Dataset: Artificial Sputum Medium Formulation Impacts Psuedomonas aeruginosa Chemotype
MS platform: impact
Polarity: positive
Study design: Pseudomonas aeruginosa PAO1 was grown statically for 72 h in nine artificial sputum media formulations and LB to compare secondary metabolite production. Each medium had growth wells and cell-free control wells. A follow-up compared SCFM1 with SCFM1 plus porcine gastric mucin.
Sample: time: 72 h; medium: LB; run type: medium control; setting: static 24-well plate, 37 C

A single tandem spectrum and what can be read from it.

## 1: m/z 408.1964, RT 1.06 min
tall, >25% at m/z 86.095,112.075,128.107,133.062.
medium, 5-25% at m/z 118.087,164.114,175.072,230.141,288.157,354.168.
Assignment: By mass alone: 128.107 C7H14NO+.
